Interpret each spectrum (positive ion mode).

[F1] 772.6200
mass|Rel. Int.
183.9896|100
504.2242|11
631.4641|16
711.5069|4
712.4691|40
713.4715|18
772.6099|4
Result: Best ion formula, uncertain: C44H87NO7P+. Some main peaks are unassigned, so the spectrum may be mixed. Retention time: 22.8 min.

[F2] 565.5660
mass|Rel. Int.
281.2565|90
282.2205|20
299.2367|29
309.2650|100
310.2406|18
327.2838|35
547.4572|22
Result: Composition C36H73N2O2+; not identified further. A better scan would help confirm this. Retention time: 22.8 min.

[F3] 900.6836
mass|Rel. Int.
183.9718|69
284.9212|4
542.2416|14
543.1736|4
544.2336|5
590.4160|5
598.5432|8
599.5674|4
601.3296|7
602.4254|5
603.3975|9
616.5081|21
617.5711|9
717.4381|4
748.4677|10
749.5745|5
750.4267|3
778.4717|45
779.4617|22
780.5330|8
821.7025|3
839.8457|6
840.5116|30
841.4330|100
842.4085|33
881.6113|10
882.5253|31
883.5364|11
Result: Best ion formula, uncertain: C54H95NO7P+. A better scan would help confirm this. Some main peaks are unassigned, so the spectrum may be mixed. Retention time: 22.8 min.

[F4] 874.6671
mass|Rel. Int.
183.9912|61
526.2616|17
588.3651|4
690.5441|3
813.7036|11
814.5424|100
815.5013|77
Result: Best ion formula, uncertain: C52H93NO7P+. A better scan would help confirm this. Some main peaks are unassigned, so the spectrum may be mixed. Retention time: 22.9 min.

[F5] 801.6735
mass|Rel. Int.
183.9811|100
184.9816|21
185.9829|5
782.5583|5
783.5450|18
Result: Best ion formula, uncertain: C46H92N2O6P+. What was isolated is the M+2 isotope of that ion. Retention time: 22.9 min.

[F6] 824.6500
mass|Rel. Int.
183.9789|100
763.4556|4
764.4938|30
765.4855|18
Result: A weak lead: PC 40:2, C48H92NO8P, [M+H-H2O]+. Retention time: 22.9 min.

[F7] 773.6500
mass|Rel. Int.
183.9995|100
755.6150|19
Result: Ion C44H90N2O6P+, likely [M+H]+ of C44H89N2O6P; structure open. A better scan would help confirm this. Retention time: 22.9 min.
Peaks: 183.9995 C3H7NO6P+

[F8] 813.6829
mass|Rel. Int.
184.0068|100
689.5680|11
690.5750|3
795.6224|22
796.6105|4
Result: Probably SM 42:2;O2, C47H93N2O6P, as [M+H]+. A better scan would help confirm this. Retention time: 23.0 min.

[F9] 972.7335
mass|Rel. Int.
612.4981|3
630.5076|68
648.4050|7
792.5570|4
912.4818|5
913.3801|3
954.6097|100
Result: Best ion formula, uncertain: C54H102NO13+. A better scan would help confirm this. Some main peaks are unassigned, so the spectrum may be mixed. Retention time: 23.0 min.

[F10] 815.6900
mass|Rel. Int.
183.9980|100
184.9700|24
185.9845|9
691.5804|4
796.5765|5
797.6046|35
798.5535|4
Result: Best ion formula, uncertain: C47H94N2O6P+. What was isolated is the M+2 isotope of that ion. Retention time: 23.0 min.

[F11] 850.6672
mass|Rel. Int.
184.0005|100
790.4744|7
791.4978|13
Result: A weak lead: PC O-42:5, C50H92NO7P, [M+H]+. A better scan would help confirm this. Retention time: 23.0 min.
Peaks: 184.0005 C3H7NO6P+

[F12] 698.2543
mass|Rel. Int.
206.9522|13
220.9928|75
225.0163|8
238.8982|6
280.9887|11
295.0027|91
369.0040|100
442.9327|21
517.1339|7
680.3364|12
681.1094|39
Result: Reads as siloxane background ion. A better scan would help confirm this. Retention time: 23.0 min.

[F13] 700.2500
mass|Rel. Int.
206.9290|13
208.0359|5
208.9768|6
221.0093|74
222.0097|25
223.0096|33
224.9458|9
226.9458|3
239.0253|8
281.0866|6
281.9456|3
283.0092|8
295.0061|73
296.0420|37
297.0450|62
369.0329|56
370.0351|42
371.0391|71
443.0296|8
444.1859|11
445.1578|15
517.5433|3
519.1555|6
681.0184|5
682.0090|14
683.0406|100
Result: Reads as siloxane background ion. A better scan would help confirm this. Retention time: 23.1 min.

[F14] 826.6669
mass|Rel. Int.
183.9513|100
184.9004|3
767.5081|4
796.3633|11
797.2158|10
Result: Best ion formula, uncertain: C48H93NO7P+. Some main peaks are unassigned, so the spectrum may be mixed. Retention time: 23.1 min.

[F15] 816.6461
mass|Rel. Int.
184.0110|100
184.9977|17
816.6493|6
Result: Best ion formula, uncertain: C46H91NO8P+. A better scan would help confirm this. Some main peaks are unassigned, so the spectrum may be mixed. Retention time: 23.1 min.

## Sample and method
Species: Homo sapiens
Mass spectrometer: LTQ Velos ETD
Material: blood plasma
Method: LC-MS/MS lipidomics, positive mode
Clinical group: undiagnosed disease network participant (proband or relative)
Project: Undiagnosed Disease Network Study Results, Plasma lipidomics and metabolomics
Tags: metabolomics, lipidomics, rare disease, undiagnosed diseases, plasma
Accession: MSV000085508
